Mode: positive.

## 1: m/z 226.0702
**over 50%** 158.081,208.060 [C10H10NO4+]
**15 to 50%** 180.065 [C9H10NO3+],90.977,178.050 [C9H8NO3+],165.042 [C8H7NO3+•]
**4 to 15%** 170.083,209.067,85.030,95.051
Identity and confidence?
Ion C10H12NO5+, likely [M+H]+ of C10H11NO5; structure open. Confidence 0.70. RT = 1.5 min

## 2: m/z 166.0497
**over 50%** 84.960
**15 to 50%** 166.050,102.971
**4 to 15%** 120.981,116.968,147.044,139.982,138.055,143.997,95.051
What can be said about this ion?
Reads as metal adduct ion. Confidence 0.65. RT = 1.5 min

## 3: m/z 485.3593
**over 50%** 102.092 [C5H12NO+],485.358 [C26H49N2O6+ precursor]
**15 to 50%** 302.201
**4 to 15%** 253.242,84.082,91.098,123.118 [C9H15+]
What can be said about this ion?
[M+H]+ of C26H48N2O6, probably CC1(C)CC(OC(=O)CCC(=O)OC2CC(C)(C)N(CCO)C(C)(C)C2)CC(C)(C)N1CCO. Class: Piperidines. Confidence 0.71. RT = 1.6 min.
Possible structures for C26H48N2O6 [M+H]+ (probability): 0.71 CC1(C)CC(OC(=O)CCC(=O)OC2CC(C)(C)N(CCO)C(C)(C)C2)CC(C)(C)N1CCO | 0.04 CCON1C(C)(C)CC(OC(=O)CCC(=O)OC2CC(C)(C)N(OCC)C(C)(C)C2)CC1(C)C | 0.25 none of these

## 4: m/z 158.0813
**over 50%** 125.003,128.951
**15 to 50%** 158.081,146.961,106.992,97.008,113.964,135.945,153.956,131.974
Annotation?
Composition C7H12NO3+; not identified further. This ion alone may not settle the call. Some main peaks are unassigned, so the spectrum may be mixed. RT = 1.6 min

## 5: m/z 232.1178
**over 50%** 87.045 [C4H7O2+],172.097 [C8H14NO3+]
**15 to 50%** 158.081 [C7H12NO3+]
**4 to 15%** 101.061,208.063,173.103,171.068,158.998,86.061,88.048
Identity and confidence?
Ion C10H18NO5+, likely [M+H]+ of C10H17NO5; structure open. A better scan would help confirm this. Confidence 0.83. RT = 1.6 min.
Possible structures for C10H17NO5 [M+H]+ (probability): 0.05 2-[acetyl(2-acetyloxyethyl)amino]ethyl acetate, CC(=O)OCCN(CCOC(C)=O)C(C)=O | 0.03 5-(3-carboxypropylamino)-3-methyl-5-oxopentanoic acid, CC(CC(=O)O)CC(=O)NCCCC(=O)O | 0.03 CC(C)C(NC(=O)CCCC(=O)O)C(=O)O | 0.89 none of these

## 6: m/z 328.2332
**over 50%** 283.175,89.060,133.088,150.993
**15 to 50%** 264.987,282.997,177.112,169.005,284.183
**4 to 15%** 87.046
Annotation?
Ion C14H34NO7+, likely [M+NH4]+ of C14H30O7; structure open. RT = 1.6 min

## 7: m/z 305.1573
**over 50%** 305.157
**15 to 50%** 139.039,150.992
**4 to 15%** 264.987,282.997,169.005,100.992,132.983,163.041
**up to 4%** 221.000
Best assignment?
Composition C12H26NaO7+; not identified further. This ion alone may not settle the call. RT = 1.7 min

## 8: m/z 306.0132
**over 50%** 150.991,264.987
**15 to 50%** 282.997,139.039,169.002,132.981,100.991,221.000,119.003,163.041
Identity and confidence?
Reads as calcium adduct ion (CaC9H11N2O6Na+). Confidence 0.63. RT = 1.7 min

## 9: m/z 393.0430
**over 50%** 231.011 [C6H8NaO8+],163.039 [C9H7O3+]
**15 to 50%** 185.021 [C9H6NaO3+]
**4 to 15%** 232.014,164.042,145.028 [C9H5O2+],393.043 [C15H14NaO11+ precursor]
**up to 4%** 135.044,149.023
What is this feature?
Tentatively 2-O-Caffeoylhydroxycitric acid, O=C(O)CC(O)(C(=O)O)C(OC(=O)C=Cc1ccc(O)c(O)c1)C(=O)O (C15H14O11, [M+Na]+). Confidence 0.59. RT = 1.7 min.
Possible structures for C15H14O11 [M+Na]+ (probability): 0.59 2-O-Caffeoylhydroxycitric acid, O=C(O)CC(O)(C(=O)O)C(OC(=O)C=Cc1ccc(O)c(O)c1)C(=O)O | 0.41 none of these

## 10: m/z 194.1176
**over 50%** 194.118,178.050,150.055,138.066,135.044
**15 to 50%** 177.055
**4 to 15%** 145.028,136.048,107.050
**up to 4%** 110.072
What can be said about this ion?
Ion formula probably C11H16NO2+. RT = 1.7 min

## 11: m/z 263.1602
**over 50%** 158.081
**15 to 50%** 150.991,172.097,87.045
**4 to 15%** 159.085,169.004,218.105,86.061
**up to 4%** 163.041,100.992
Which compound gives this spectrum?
Candidate ion formulas, none certain: C11H23N2O5+ (score 0.39, explains 41%). Losses from the precursor: C3H9NO2 to 172.097. Fragments with one fitting formula: 87.045 C4H7O2+. RT = 1.7 min

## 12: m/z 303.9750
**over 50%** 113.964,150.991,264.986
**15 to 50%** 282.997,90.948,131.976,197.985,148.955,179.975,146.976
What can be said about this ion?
Reads as inorganic or metal-containing ion. Confidence 0.80. RT = 1.7 min

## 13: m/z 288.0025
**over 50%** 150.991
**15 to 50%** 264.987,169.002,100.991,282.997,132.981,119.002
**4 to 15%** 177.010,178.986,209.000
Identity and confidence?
Reads as calcium adduct ion (CaC9H9N2O5Na+). Confidence 0.73. RT = 1.7 min

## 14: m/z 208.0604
**over 50%** 180.066 [C9H10NO3+],178.050 [C9H8NO3+]
**15 to 50%** 208.060 [C10H10NO4+ precursor],193.037 [C9H7NO4+•],137.047 [C7H7NO2+•],165.042 [C8H7NO3+•],149.098,163.027 [C8H5NO3+•],149.060 [C9H9O2+]
**4 to 15%** 183.055
What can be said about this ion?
Ion C10H10NO4+, likely [M+H]+ of C10H9NO4; structure open. Confidence 0.75. RT = 1.7 min

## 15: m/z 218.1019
**over 50%** 158.081 [C7H12NO3+],178.050,87.045 [C4H7O2+]
**15 to 50%** 86.061 [C4H8NO+],177.007,172.097 [C8H14NO3+],158.996,144.081,98.976
**4 to 15%** 116.986
What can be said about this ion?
Ion C9H16NO5+, likely [M+H]+ of C9H15NO5; structure open. Confidence 0.82. RT = 1.8 min

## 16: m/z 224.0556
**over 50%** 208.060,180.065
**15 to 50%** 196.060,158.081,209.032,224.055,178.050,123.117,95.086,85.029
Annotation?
Ion formula probably C10H10NO5+. RT = 1.8 min

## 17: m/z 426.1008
**over 50%** 426.100 [C16H21NNaO11+ precursor]
**15 to 50%** 264.048 [C10H11NNaO6+]
**4 to 15%** 185.044 [C8H9O5+],172.099,163.040 [C9H7O3+],147.046,240.087 [C11H14NO5+],316.294,409.332,150.021
Which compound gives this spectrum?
Ion C16H21NNaO11+, likely [M+Na]+ of C16H21NO11; structure open. A better scan would help confirm this. Confidence 0.89. RT = 1.8 min.
Possible structures for C16H21NO11 [M+Na]+ (probability): 0.42 COc1ccc2c(c1OC)OC(OC1OC(CO)C(O)C(O)C1O)C(=O)N2O | 0.04 COc1ccc2c(c1)OC(O)(C1(O)C(O)OC(CO)C(O)C1O)C(=O)N2OC | 0.03 COc1cc2c(cc1OC)N(O)C(=O)C(OC1OC(CO)C(O)C(O)C1O)O2 (in silico) | 0.03 COc1c(CO)ccc2c1OC(OC1OC(CO)C(O)C(O)C1O)C(=O)N2O | 0.48 none of these

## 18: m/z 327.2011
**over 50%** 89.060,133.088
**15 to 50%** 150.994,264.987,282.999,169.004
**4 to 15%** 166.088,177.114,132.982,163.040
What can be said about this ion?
[M+H]+ of C14H30O8; probably heptaethylene glycol, OCCOCCOCCOCCOCCOCCOCCO or a near isomer. Some main peaks are unassigned, so the spectrum may be mixed. RT = 1.8 min

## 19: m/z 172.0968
**over 50%** 87.045 [C4H7O2+]
**15 to 50%** 172.097 [C8H14NO3+ precursor],155.070 [C8H11O3+],111.044 [C6H7O2+]
**4 to 15%** 148.977,89.072,101.060 [C5H9O2+],129.056,83.050 [C5H7O+],144.083
Identity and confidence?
Ion formula probably C8H14NO3+. A better scan would help confirm this. Confidence 0.78. RT = 1.8 min

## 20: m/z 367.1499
**over 50%** 271.107 [C15H15N2O3+],177.055 [C10H9O3+]
**15 to 50%** 335.123 [C16H19N2O6+],317.113 [C16H17N2O5+],299.102 [C16H15N2O4+],287.102 [C15H15N2O4+],145.030,243.113 [C14H15N2O2+],272.111,229.098 [C13H13N2O2+]
Best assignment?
Ion C17H23N2O7+, likely [M+H]+ of C17H22N2O7; structure open. Confidence 0.78. RT = 1.9 min

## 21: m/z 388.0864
**over 50%** 163.039 [C9H7O3+]
**15 to 50%** 89.060 [C4H9O2+]
**4 to 15%** 133.086 [C6H13O3+],164.042,357.106,145.028 [C9H5O2+],371.228,208.061 [C10H10NO4+],155.071 [C8H11O3+]
**up to 4%** 209.154
Identity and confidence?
Ion C15H18NO11+, likely [M+NH4]+ of C15H14O11; structure open. Confidence 0.86. RT = 1.9 min.
Possible structures for C15H14O11 [M+NH4]+ (probability): 0.23 2-O-Caffeoylhydroxycitric acid, O=C(O)CC(O)(C(=O)O)C(OC(=O)C=Cc1ccc(O)c(O)c1)C(=O)O | 0.77 none of these

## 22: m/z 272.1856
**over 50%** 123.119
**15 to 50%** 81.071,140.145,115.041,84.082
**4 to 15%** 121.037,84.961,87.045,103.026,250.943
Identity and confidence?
Unknown. RT = 1.9 min

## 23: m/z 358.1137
**over 50%** 178.050 [C9H8NO3+]
**15 to 50%** 150.055 [C8H8NO2+],197.117 [C11H17O3+]
**4 to 15%** 179.053,103.039 [C4H7O3+],196.060 [C9H10NO4+],89.060 [C4H9O2+],133.088,85.029 [C4H5O2+],179.107 [C11H15O2+]
Annotation?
[M+H]+ of C15H19NO9; a weak lead is HMBOA + O-Hex, COc1ccc2c(c1)OC(OC1OC(CO)C(O)C(O)C1O)C(=O)N2 or something close to it. Confidence 0.58. RT = 1.9 min.
Possible structures for C15H19NO9 [M+H]+ (probability): 0.20 HMBOA + O-Hex, COc1ccc2c(c1)OC(OC1OC(CO)C(O)C(O)C1O)C(=O)N2 | 0.04 COc1ccc2c(c1)OC(C1(O)COC(CO)C(O)C1O)C(=O)N2O | 0.76 none of these

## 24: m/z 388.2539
**over 50%** 163.039 [C9H7O3+]
**15 to 50%** 89.060 [C4H9O2+],133.086 [C6H13O3+],357.106
**4 to 15%** 164.042,313.116,145.029 [C9H5O2+],371.228 [C16H35O9+],155.072,208.064
Which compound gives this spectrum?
Tentatively Octaethylene glycol, OCCOCCOCCOCCOCCOCCOCCOCCO (C16H34O9, [M+NH4]+). Confidence 0.61. RT = 1.9 min.
Possible structures for C16H34O9 [M+NH4]+ (probability): 0.61 Octaethylene glycol, OCCOCCOCCOCCOCCOCCOCCOCCO | 0.39 none of these

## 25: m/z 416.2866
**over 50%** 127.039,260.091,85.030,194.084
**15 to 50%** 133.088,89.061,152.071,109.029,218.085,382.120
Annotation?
Ion formula probably C18H42NO9+. A better scan would help confirm this. RT = 1.9 min

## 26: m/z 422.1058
**over 50%** 422.105 [C17H21NNaO10+ precursor]
**15 to 50%** 378.116 [C16H21NNaO8+],336.105 [C14H19NNaO7+]
**4 to 15%** 379.127,174.055 [C10H8NO2+],224.058
**up to 4%** 227.057 [C10H11O6+],196.062,147.045 [C9H7O2+],110.137
What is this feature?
Ion C17H21NNaO10+, likely [M+Na]+ of C17H21NO10; structure open. A better scan would help confirm this. Confidence 0.88. RT = 1.9 min

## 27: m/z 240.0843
**over 50%** 172.097 [C8H14NO3+],87.045 [C4H7O2+]
**15 to 50%** 158.081 [C7H12NO3+],178.050
**4 to 15%** 173.100,240.084 [C9H15NNaO5+ precursor],158.997,98.976,177.007,81.071
Which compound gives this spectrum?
Ion C9H15NNaO5+, likely [M+Na]+ of C9H15NO5; structure open. This ion alone may not settle the call. Confidence 0.76. RT = 1.9 min

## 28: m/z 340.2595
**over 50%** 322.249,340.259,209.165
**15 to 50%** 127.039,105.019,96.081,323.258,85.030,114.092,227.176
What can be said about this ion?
Losses from the precursor: H2O to 322.249. Fragments with one fitting formula: 114.092 C6H12NO+, 105.019 C3H5O4+, 96.081 C6H10N+. RT = 2.0 min

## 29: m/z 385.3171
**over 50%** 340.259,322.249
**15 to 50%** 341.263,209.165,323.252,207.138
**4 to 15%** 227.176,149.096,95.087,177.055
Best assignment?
Candidate ion formulas, none certain: C20H41N4O3+ (score 0.31, explains 61%). Losses from the precursor: C2H7N to 340.259. RT = 2.0 min

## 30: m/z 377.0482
**over 50%** 231.011 [C6H8NaO8+],147.044 [C9H7O2+],169.026 [C9H6NaO2+]
**15 to 50%** 178.050
**4 to 15%** 179.053,148.047,232.014,119.049 [C8H7O+]
**up to 4%** 85.030,118.088
What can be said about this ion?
Tentatively O=C(O)CC(O)(C(=O)O)C(OC(=O)C=Cc1ccc(O)cc1)C(=O)O (C15H14O10, [M+Na]+). Confidence 0.60. RT = 2.0 min.
Possible structures for C15H14O10 [M+Na]+ (probability): 0.60 O=C(O)CC(O)(C(=O)O)C(OC(=O)C=Cc1ccc(O)cc1)C(=O)O | 0.40 none of these

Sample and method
Source: Zea mays
Acquired on: Q-Exactive
Sample: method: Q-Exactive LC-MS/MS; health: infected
Study: 3D-Maize I
